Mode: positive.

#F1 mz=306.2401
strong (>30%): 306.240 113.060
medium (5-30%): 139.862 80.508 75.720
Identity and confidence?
The ion is C17H33NNaO2+. This ion alone may not settle the call. The spectrum may be mixed. Eluted at 160 s. Collision energy 30.

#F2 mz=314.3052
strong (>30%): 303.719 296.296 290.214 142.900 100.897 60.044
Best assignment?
Tentative composition C19H40NO2+. Much of the strong signal is not assigned to this ion. The spectrum may be mixed. Eluted at 160 s. Collision energy 30.

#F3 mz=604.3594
strong (>30%): 184.073 [C5H15NO4P+]
medium (5-30%): 287.288 177.648 165.424 119.085 [C9H11+] 114.394 79.673
What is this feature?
Tentative composition C30H55NO9P+. This ion alone may not settle the call. (p = 0.60) The spectrum may be mixed. Eluted at 160 s. Collision energy 30.

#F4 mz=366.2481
strong (>30%): 304.020 221.085 207.984 89.060 [C4H9O2+] 85.101 [C6H13+] 71.085 [C5H11+] 57.070 [C4H9+]
What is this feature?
Tentative composition C17H36NO7+. This ion alone may not settle the call. (p = 0.83) The spectrum may be mixed. Eluted at 160 s. Collision energy 30.

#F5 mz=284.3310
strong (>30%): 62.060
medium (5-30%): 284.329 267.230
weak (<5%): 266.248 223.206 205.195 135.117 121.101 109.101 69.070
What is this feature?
Tentative composition C19H42N+. The call may need more than this one scan. Much of the strong signal is not assigned to this ion. The spectrum may be mixed. Eluted at 165 s. Collision energy 30.

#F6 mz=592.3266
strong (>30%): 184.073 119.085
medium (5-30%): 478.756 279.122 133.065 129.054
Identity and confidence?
Candidate ion formulas, none certain: C35H46NO7+ (92% of fragment height). Assuming C35H46NO7+: main product ions: 279.122 C15H19O5+, 133.065 C9H9O+, 129.054 C6H9O3+, 119.085 C9H11+. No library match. Eluted at 165 s. Collision energy 30.

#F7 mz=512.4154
strong (>30%): 133.086 [C6H13O3+] 89.059 [C4H9O2+] 85.101 [C6H13+] 71.085 [C5H11+] 57.070 [C4H9+]
medium (5-30%): 496.166 467.115 300.295 123.116 [C9H15+] 88.112
What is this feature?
Likely Dodecylheptaglycol, CCCCCCCCCCCCOCCOCCOCCOCCOCCOCCOCCO or a close isomer (C26H54O8, [M+NH4]+). (p = 0.70). Eluted at 167 s. Collision energy 30.
Possible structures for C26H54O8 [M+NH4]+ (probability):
Dodecylheptaglycol, CCCCCCCCCCCCOCCOCCOCCOCCOCCOCCOCCO 0.70
other 0.30

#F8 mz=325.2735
strong (>30%): 325.273 [precursor] 149.133 [C11H17+] 149.111 123.081 [C8H11O+] 121.102 [C9H13+] 109.101 [C8H13+] 107.085 [C8H11+] 95.085 [C7H11+] 85.996
Best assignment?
Tentative composition C20H37O3+. (p = 0.79) The spectrum may be mixed. Eluted at 170 s. Collision energy 30.

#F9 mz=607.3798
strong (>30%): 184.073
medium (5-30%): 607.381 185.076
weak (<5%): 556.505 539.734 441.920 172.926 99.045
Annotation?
Tentative composition C30H57NO9P+. The selected precursor is its M+1 isotope peak. (p = 0.70). Eluted at 171 s. Collision energy 30.

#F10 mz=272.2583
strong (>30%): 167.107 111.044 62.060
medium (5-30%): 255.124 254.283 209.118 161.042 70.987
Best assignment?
Likely Myristoyl Ethanolamide, CCCCCCCCCCCCCC(=O)NCCO or a close isomer (C16H33NO2, [M+H]+). Much of the strong signal is not assigned to this ion. The spectrum may be mixed. Eluted at 172 s. Collision energy 30.

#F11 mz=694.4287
strong (>30%): 184.073 [C5H15NO4P+]
weak (<5%): 576.426 125.000 108.845 86.096
Which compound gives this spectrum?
Tentative composition C34H65NO11P+. This ion alone may not settle the call. (p = 0.61). Eluted at 174 s. Collision energy 30.

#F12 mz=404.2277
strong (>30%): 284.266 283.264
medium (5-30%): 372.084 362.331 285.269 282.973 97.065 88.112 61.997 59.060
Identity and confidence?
Low-mass fragments fit 97.065 C6H9O+, 88.112 C5H14N+, 59.060 C2H7N2+. Formula: undetermined. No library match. The spectrum may be mixed. Eluted at 174 s. Collision energy 30.

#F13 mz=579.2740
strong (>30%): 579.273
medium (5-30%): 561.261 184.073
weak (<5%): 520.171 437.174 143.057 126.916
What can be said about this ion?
Formula: undetermined. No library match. Eluted at 175 s. Collision energy 30.

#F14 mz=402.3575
strong (>30%): 402.357 [precursor] 283.263 [C18H35O2+]
weak (<5%): 284.266 88.112
Which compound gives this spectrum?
Tentative composition C23H48NO4+. (p = 0.71). Eluted at 179 s. Collision energy 30.

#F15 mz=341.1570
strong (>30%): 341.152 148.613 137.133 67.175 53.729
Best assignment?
Tentative composition C15H26NaO7+. This ion alone may not settle the call. The spectrum may be mixed. Eluted at 180 s. Collision energy 30.

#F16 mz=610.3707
strong (>30%): 184.073 [C5H15NO4P+]
medium (5-30%): 505.946 479.578 244.211
What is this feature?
Likely the lipid PC 21:1;O2 (C29H56NO10P, [M+H]+). (p = 0.72). Eluted at 180 s. Collision energy 30.

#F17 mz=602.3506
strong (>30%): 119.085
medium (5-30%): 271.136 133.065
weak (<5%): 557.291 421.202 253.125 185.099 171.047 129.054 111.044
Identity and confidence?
Candidate ion formulas, none certain: C34H52NO6S+ (84% of fragment height). Assuming C34H52NO6S+: assigned ions: 271.136 C14H23O3S+, 133.065 C9H9O+, 119.085 C9H11+. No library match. Eluted at 181 s. Collision energy 30.

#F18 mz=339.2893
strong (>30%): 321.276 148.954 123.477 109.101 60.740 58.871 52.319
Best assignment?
Tentative composition C21H39O3+. Much of the strong signal is not assigned to this ion. The spectrum may be mixed. Eluted at 181 s. Collision energy 30.

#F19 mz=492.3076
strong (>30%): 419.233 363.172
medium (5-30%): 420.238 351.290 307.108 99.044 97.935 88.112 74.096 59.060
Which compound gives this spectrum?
Low-mass fragments fit 99.044 C5H7O2+, 88.112 C5H14N+, 74.096 C4H12N+, 59.060 C2H7N2+. Formula: undetermined. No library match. The spectrum may be mixed. Eluted at 181 s. Collision energy 30.

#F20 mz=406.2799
strong (>30%): 264.841 140.898 140.146 99.044 [C5H7O2+] 97.065 [C6H9O+] 88.112 [C5H14N+]
Annotation?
Tentative composition C20H40NO7+. This scan alone may not settle the call. (p = 0.83) The spectrum may be mixed. Eluted at 182 s. Collision energy 30.

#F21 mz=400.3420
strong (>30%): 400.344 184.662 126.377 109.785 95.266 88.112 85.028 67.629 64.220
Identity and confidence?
The ion is C23H46NO4+. This scan alone may not settle the call. Much of the strong signal is not assigned to this ion. The spectrum may be mixed. Eluted at 182 s. Collision energy 30.

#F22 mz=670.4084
strong (>30%): 184.073 [C5H15NO4P+]
medium (5-30%): 670.409 [precursor]
weak (<5%): 519.367 510.218 407.916 271.299 184.052 128.131
Identity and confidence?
Tentative composition C35H61NO9P+. This scan alone may not settle the call. (p = 0.82). Eluted at 183 s. Collision energy 30.

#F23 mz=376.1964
strong (>30%): 361.438 157.086 [C8H13O3+] 115.075 [C6H11O2+] 113.059 [C6H9O2+] 99.044 [C5H7O2+] 97.065 [C6H9O+] 88.112 77.908 69.091
Which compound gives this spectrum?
Tentative composition C17H30NO8+. This scan alone may not settle the call. (p = 0.84) The spectrum may be mixed. Eluted at 186 s. Collision energy 30.

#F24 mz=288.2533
strong (>30%): 270.280 106.086 [C4H12NO2+] 88.076 [C4H10NO+]
medium (5-30%): 227.200 [C14H27O2+ (loss of C2H7NO)] 225.036 198.025 113.059 [C6H9O2+] 99.044 [C5H7O2+] 67.049 60.045 [C2H6NO+]
Annotation?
Likely Lauryl diethanolamide, CCCCCCCCCCCC(=O)N(CCO)CCO or a close isomer (C16H33NO3, [M+H]+). This scan alone may not settle the call. (p = 0.74) The spectrum may be mixed. Eluted at 187 s. Collision energy 30.
Possible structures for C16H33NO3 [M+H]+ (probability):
Lauryl diethanolamide, CCCCCCCCCCCC(=O)N(CCO)CCO 0.44
other 0.56

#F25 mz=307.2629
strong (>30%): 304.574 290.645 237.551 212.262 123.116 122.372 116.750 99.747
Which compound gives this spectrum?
The ion is C20H35O2+. This scan alone may not settle the call. Much of the strong signal is not assigned to this ion. Eluted at 189 s. Collision energy 30.

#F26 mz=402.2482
strong (>30%): 283.263 [C18H35O2+] 88.112 [C5H14N+] 82.535 59.389 59.060 53.752 50.173
Which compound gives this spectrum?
Tentative composition C20H36NO7+. This ion alone may not settle the call. (p = 0.65) The spectrum may be mixed. Eluted at 189 s. Collision energy 30.

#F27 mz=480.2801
strong (>30%): 339.289 [C21H39O3+]
medium (5-30%): 340.293
weak (<5%): 135.117 121.101 109.101 97.101 95.085 [C7H11+] 83.085 81.070 69.070
Which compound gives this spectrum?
Tentative composition C22H42NO10+. The call may need more than this one scan. (p = 0.61) The spectrum may be mixed. Eluted at 192 s. Collision energy 30.

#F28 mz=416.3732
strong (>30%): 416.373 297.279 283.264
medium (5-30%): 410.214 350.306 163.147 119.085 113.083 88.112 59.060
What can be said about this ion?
Tentative composition C24H50NO4+. The spectrum may be mixed. Eluted at 194 s. Collision energy 30.

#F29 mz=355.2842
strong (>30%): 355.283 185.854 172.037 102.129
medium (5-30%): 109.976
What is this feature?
Tentative composition C21H39O4+. This ion alone may not settle the call. Eluted at 195 s. Collision energy 30.

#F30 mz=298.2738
strong (>30%): 62.060 [C2H8NO+]
medium (5-30%): 144.837 80.324 56.110
Annotation?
The ion is C18H36NO2+. This scan alone may not settle the call. (p = 0.95). Eluted at 198 s. Collision energy 30.

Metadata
Sample origin: Caenorhabditis elegans
Mass spectrometer: Thermo Orbitrap ID-X Tribrid
Time: day 1 adult
Method: positive mode lipidomics, C18
Material: whole worms (day 1 adults)
Genotype: wild type
Medium: NGM plates with OP50, 51 mM NaCl
This injection: sample source: C.Elegans tissue
Project: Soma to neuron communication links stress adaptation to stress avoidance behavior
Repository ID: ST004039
